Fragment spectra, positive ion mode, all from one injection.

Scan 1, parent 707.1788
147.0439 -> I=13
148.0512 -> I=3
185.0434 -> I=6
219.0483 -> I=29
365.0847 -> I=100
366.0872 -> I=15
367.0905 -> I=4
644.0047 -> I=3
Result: Best ion formula, uncertain: C30H36NaO18+. Estimated probability 0.86. RT 69 s.
Peak formulas, by exact mass: 365.0847 C15H18NaO9+ | 219.0483 C6H12NaO7+ | 185.0434 C6H10NaO5+ | 147.0439 C9H7O2+

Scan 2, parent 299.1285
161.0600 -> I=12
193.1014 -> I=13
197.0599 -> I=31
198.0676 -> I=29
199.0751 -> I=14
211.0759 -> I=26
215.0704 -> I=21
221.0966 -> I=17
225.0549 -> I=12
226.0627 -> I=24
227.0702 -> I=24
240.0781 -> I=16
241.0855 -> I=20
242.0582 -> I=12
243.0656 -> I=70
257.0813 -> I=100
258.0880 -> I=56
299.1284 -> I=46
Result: Likely formula C18H18O4 ([M+H]+, ion C18H19O4+). Estimated probability 0.89. RT 307 s.
Peak formulas, by exact mass: 299.1284 precursor | 257.0813 C15H13O4+ (loss of C3H6) | 243.0656 C14H11O4+ (loss of C4H8) | 242.0582 C14H10O4+• | 240.0781 C15H12O3+• | 227.0702 C14H11O3+ (loss of C4H8O) | 226.0627 C14H10O3+• | 225.0549 C14H9O3+ (loss of C4H10O) | 221.0966 C16H13O+ (loss of C2H6O3) | 215.0704 C13H11O3+ (loss of C5H8O) | 211.0759 C14H11O2+ (loss of C4H8O2) | 199.0751 C13H11O2+ (loss of C5H8O2) | 198.0676 C13H10O2+• | 197.0599 C13H9O2+ (loss of C5H10O2) | 193.1014 C15H13+ (loss of C3H6O4) | 161.0600 C10H9O2+ (loss of C8H10O2)

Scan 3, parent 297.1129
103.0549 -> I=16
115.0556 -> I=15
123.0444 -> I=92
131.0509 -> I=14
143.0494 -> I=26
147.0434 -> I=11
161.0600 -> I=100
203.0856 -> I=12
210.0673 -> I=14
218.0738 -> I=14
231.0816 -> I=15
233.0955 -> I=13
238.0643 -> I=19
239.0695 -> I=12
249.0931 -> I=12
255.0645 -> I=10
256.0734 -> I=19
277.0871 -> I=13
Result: Likely formula C18H16O4 ([M+H]+, ion C18H17O4+). Estimated probability 0.76. RT 311 s.
Peak formulas, by exact mass: 256.0734 C15H12O4+• | 231.0816 C17H11O+ (loss of CH6O3) | 218.0738 C16H10O+• | 210.0673 C14H10O2+• | 203.0856 C16H11+ (loss of C2H6O4) | 161.0600 C10H9O2+ (loss of C8H8O2) | 143.0494 C10H7O+ (loss of C8H10O3) | 123.0444 C7H7O2+ (loss of C11H10O2) | 103.0549 C8H7+ (loss of C10H10O4)

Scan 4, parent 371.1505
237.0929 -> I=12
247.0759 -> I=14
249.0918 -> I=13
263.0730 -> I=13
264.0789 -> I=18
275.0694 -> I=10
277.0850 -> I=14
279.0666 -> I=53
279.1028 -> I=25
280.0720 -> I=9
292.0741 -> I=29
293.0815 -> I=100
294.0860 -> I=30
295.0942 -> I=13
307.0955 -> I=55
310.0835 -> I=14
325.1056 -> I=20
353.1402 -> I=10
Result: Likely formula C21H22O6 ([M+H]+, ion C21H23O6+). RT 275 s.

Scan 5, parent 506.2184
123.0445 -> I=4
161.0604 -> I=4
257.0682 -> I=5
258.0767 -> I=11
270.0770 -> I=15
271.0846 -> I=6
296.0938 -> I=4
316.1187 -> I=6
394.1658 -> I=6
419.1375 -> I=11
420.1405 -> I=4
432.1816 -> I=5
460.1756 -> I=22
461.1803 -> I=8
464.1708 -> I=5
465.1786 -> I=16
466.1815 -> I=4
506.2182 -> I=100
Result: Likely formula C29H31NO7 ([M+H]+, ion C29H32NO7+). Estimated probability 0.76. RT 271 s.
Peak formulas, by exact mass: 506.2182 precursor | 465.1786 C26H27NO7+• | 464.1708 C26H26NO7+ (loss of C3H6) | 460.1756 C27H26NO6+ (loss of C2H6O) | 432.1816 C26H26NO5+ (loss of C3H6O2) | 419.1375 C24H21NO6+• | 394.1658 C23H24NO5+ (loss of C6H8O2) | 316.1187 C17H18NO5+ (loss of C12H14O2) | 296.0938 C17H14NO4+ | 271.0846 C15H13NO4+• | 270.0770 C15H12NO4+ | 258.0767 C14H12NO4+ | 257.0682 C14H11NO4+• | 161.0604 C10H9O2+ | 123.0445 C7H7O2+

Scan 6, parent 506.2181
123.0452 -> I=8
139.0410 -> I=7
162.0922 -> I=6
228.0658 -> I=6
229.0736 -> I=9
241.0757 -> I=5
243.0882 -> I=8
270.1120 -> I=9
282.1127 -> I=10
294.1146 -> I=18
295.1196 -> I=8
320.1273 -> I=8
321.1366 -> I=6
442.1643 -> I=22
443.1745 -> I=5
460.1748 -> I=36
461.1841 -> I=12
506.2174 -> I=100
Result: Best ion formula, uncertain: C29H32NO7+. Estimated probability 0.65. RT 239 s.
Peak formulas, by exact mass: 506.2174 precursor | 461.1841 C27H27NO6+• | 443.1745 C27H25NO5+• | 321.1366 C20H19NO3+• | 320.1273 C17H20O6+• | 294.1146 C18H16NO3+ | 282.1127 C17H16NO3+ | 229.0736 C13H11NO3+• | 228.0658 C13H10NO3+ | 162.0922 C10H12NO+ | 123.0452 C7H7O2+

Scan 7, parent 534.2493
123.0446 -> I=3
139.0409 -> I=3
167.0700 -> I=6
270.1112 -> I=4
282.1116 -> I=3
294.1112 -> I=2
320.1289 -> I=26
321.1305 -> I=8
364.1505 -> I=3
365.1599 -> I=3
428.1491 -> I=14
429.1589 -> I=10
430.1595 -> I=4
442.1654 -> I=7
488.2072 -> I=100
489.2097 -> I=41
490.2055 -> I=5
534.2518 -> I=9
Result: Likely formula C31H35NO7 ([M+H]+, ion C31H36NO7+). Estimated probability 0.80. RT 286 s.
Peak formulas, by exact mass: 534.2518 precursor | 488.2072 C29H30NO6+ (loss of C2H6O) | 429.1589 C26H23NO5+• | 320.1289 C20H18NO3+ | 167.0700 C9H11O3+

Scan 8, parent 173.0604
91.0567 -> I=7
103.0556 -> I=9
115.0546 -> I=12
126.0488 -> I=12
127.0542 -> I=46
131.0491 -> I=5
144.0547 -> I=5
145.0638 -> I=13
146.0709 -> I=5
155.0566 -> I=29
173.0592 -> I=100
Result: Best ion formula, uncertain: C11H9O2+. Possibly formed in the source. RT 286 s.

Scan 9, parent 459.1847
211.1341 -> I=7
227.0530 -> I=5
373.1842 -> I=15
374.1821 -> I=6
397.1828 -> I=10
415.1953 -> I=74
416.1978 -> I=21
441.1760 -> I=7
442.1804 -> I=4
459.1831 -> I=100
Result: Likely formula C19H32O11 ([M+Na]+, ion C19H32NaO11+). Estimated probability 0.84. RT 211 s.
Peak formulas, by exact mass: 459.1831 precursor | 441.1760 C19H30NaO10+ (loss of H2O) | 415.1953 C18H32NaO9+ (loss of CO2) | 373.1842 C16H30NaO8+ (loss of C3H2O3) | 227.0530 C8H12NaO6+ | 211.1341 C12H19O3+

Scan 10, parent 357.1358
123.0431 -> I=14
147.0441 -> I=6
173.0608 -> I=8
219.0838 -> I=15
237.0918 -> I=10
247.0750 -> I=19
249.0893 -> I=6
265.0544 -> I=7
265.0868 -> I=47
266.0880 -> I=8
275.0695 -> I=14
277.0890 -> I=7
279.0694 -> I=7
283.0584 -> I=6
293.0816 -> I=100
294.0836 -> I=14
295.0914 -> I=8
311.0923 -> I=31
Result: Likely formula C20H20O6 ([M+H]+, ion C20H21O6+). Estimated probability 0.72. RT 238 s.
Peak formulas, by exact mass: 311.0923 C18H15O5+ (loss of C2H6O) | 293.0816 C18H13O4+ (loss of C2H8O2) | 265.0868 C17H13O3+ (loss of C3H8O3) | 237.0918 C16H13O2+ (loss of C4H8O4) | 173.0608 C11H9O2+ (loss of C9H12O4) | 147.0441 C9H7O2+

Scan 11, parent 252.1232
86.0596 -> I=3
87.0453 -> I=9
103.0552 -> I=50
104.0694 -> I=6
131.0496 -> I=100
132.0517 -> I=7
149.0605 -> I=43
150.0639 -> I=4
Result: Best ion formula, uncertain: C13H18NO4+. A better scan would help confirm this. Estimated probability 0.85. RT 42 s.
Peak formulas, by exact mass: 149.0605 C9H9O2+ (loss of C4H9NO2) | 131.0496 C9H7O+ (loss of C4H11NO3) | 103.0552 C8H7+ (loss of C5H11NO4) | 87.0453 C4H7O2+ (loss of C9H11NO2)
Possible structures for C13H18NO4 [M]+ (probability): 2-(2-carboxybenzoyl)oxyethyl-trimethylazanium, C[N+](C)(C)CCOC(=O)c1ccccc1C(=O)O 0.26 | C[N+](C)(C)CCOC(=O)c1ccc(C(=O)O)cc1 (in silico) 0.03 | C[N+](C)(C)CCOC(=O)c1ccc2c(c1)OCO2 (in silico) 0.03 | none of these 0.68

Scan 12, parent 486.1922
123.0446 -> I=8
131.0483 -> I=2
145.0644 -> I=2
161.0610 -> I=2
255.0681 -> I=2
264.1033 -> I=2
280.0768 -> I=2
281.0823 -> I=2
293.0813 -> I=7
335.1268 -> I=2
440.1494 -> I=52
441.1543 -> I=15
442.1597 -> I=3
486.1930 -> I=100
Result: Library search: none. Formula: undetermined. Losses from the precursor: C2H6O to 440.1494. Small ions: 123.0446 C7H7O2+. RT 304 s.

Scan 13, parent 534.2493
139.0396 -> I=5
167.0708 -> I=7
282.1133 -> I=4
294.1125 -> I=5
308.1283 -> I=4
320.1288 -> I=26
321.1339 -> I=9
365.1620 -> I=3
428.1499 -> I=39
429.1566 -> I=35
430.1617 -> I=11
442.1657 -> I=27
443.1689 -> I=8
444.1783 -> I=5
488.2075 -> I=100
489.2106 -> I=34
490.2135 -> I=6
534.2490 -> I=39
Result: Likely formula C31H35NO7 ([M+H]+, ion C31H36NO7+). RT 294 s.

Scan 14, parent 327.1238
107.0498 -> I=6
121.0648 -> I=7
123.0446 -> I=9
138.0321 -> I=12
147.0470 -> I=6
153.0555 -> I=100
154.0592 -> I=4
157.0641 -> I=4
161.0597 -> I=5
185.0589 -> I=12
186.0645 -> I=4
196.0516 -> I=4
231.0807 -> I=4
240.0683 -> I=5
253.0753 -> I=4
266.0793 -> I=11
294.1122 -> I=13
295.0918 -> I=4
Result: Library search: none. Formula: undetermined. Small ions: 153.0555 C8H9O3+, 123.0446 C7H7O2+, 107.0498 C7H7O+. RT 287 s.

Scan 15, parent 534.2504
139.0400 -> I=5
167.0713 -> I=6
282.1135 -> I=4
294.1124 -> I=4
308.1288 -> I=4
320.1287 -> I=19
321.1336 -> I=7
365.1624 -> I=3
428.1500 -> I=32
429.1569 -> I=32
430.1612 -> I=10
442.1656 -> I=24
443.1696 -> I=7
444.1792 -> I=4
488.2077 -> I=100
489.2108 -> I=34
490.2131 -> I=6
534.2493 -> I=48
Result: Likely formula C31H35NO7 ([M+H]+, ion C31H36NO7+). Estimated probability 0.81. RT 293 s.
Peak formulas, by exact mass: 534.2493 precursor | 488.2077 C29H30NO6+ (loss of C2H6O) | 429.1569 C26H23NO5+• | 320.1287 C20H18NO3+ | 294.1124 C18H16NO3+ | 167.0713 C9H11O3+ | 139.0400 C7H7O3+

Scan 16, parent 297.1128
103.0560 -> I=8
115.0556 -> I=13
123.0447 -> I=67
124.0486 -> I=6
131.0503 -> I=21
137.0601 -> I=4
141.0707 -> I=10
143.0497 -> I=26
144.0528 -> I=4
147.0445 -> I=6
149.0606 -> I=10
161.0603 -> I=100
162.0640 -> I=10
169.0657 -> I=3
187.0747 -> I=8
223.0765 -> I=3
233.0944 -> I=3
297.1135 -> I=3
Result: Likely formula C18H16O4 ([M+H]+, ion C18H17O4+). Estimated probability 0.77. RT 306 s.
Peak formulas, by exact mass: 161.0603 C10H9O2+ (loss of C8H8O2) | 149.0606 C9H9O2+ (loss of C9H8O2) | 147.0445 C9H7O2+ (loss of C9H10O2) | 143.0497 C10H7O+ (loss of C8H10O3) | 141.0707 C11H9+ (loss of C7H8O4) | 137.0601 C8H9O2+ (loss of C10H8O2) | 131.0503 C9H7O+ (loss of C9H10O3) | 123.0447 C7H7O2+ (loss of C11H10O2) | 115.0556 C9H7+ (loss of C9H10O4)

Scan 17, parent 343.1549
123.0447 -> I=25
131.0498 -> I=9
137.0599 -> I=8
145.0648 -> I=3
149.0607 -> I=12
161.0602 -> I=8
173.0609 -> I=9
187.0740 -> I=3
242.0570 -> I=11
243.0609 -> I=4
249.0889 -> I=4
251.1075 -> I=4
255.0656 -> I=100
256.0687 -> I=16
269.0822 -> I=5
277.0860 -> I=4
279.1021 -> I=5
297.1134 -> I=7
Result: Best ion formula, uncertain: C20H23O5+. Estimated probability 0.76. RT 266 s.
Peak formulas, by exact mass: 297.1134 C18H17O4+ (loss of C2H6O) | 279.1021 C18H15O3+ (loss of C2H8O2) | 277.0860 C18H13O3+ (loss of C2H10O2) | 269.0822 C16H13O4+ (loss of C4H10O) | 255.0656 C15H11O4+ (loss of C5H12O) | 251.1075 C17H15O2+ (loss of C3H8O3) | 173.0609 C11H9O2+ (loss of C9H14O3) | 161.0602 C10H9O2+ (loss of C10H14O3) | 149.0607 C9H9O2+ (loss of C11H14O3) | 137.0599 C8H9O2+ | 131.0498 C9H7O+ | 123.0447 C7H7O2+

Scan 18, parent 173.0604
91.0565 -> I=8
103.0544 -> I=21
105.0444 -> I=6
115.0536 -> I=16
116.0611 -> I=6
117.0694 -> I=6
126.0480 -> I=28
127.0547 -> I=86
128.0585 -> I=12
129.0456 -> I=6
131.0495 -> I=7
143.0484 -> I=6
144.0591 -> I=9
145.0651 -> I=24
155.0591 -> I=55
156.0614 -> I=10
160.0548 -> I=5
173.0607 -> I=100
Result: Best ion formula, uncertain: C11H9O2+. This spectrum alone may not be enough to confirm it. Estimated probability 0.58. RT 253 s.
Peak formulas, by exact mass: 173.0607 precursor | 145.0651 C10H9O+ (loss of CO) | 131.0495 C9H7O+ (loss of C2H2O) | 127.0547 C10H7+ (loss of CH2O2) | 117.0694 C9H9+ (loss of C2O2) | 115.0536 C9H7+ (loss of C2H2O2) | 103.0544 C8H7+ (loss of C3H2O2)

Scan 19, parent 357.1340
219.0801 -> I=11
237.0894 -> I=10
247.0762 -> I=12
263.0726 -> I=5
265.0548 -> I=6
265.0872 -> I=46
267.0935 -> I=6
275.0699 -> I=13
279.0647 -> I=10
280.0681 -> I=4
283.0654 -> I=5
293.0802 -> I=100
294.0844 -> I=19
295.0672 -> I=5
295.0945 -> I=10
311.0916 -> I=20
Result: Likely formula C20H20O6 ([M+H]+, ion C20H21O6+). RT 236 s.

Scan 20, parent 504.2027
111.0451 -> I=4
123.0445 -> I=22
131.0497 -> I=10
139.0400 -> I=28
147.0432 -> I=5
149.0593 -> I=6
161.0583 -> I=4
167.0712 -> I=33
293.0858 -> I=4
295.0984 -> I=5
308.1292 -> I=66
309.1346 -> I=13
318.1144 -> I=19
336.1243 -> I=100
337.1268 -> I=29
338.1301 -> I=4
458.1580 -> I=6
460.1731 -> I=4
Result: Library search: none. Tentative formulas, best first: C21H34N3O9S+ (91% of fragment height). Small ions: 167.0712 C9H11O3+, 139.0400 C7H7O3+, 123.0445 C7H7O2+. RT 313 s.

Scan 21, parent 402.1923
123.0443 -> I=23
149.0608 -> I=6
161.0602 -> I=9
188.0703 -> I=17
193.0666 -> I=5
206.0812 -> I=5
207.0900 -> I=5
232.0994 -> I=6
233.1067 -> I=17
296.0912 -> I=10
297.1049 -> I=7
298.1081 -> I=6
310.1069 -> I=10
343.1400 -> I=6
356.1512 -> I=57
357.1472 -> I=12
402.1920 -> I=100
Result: Likely formula C22H27NO6 ([M+H]+, ion C22H28NO6+). Estimated probability 0.89. RT 208 s.
Peak formulas, by exact mass: 402.1920 precursor | 356.1512 C20H22NO5+ (loss of C2H6O) | 298.1081 C17H16NO4+ (loss of C5H12O2) | 206.0812 C11H12NO3+ (loss of C11H16O3) | 188.0703 C11H10NO2+ | 161.0602 C10H9O2+ | 149.0608 C9H9O2+ | 123.0443 C7H7O2+

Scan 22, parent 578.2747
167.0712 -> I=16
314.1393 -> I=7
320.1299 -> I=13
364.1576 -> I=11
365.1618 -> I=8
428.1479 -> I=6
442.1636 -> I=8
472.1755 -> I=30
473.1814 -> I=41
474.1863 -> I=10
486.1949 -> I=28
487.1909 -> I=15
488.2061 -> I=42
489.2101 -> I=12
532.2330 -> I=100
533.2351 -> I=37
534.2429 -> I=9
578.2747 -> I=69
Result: Best ion formula, uncertain: C33H40NO8+. RT 301 s.

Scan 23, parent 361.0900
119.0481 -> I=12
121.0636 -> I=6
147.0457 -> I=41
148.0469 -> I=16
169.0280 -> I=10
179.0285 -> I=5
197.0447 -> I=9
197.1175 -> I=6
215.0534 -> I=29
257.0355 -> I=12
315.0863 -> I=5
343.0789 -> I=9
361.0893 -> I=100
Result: Ion formula C16H18NaO8+; adduct and structure open. A better scan would help confirm this. RT 190 s.

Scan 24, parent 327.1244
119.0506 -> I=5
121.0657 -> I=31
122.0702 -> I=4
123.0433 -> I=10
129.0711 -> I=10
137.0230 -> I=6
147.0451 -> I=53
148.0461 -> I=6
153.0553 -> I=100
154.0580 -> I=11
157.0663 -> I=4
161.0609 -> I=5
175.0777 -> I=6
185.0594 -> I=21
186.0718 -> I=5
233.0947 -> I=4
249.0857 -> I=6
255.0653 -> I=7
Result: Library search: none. Formula: undetermined. Small ions: 153.0553 C8H9O3+, 121.0657 C8H9O+. RT 300 s.

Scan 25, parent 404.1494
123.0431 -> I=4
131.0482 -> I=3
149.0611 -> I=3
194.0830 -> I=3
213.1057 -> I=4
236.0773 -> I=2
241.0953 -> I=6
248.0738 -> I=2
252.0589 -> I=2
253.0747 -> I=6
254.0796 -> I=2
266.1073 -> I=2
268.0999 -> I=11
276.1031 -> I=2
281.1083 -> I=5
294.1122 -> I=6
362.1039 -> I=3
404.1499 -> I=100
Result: Best ion formula, uncertain: C24H22NO5+. A better scan would help confirm this. RT 244 s.

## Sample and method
Source given for the study: food metagenome
MS platform: maXis
Sample: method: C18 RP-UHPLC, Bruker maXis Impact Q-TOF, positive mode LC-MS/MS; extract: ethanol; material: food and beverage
Project: Global Foodomics dataset 3500
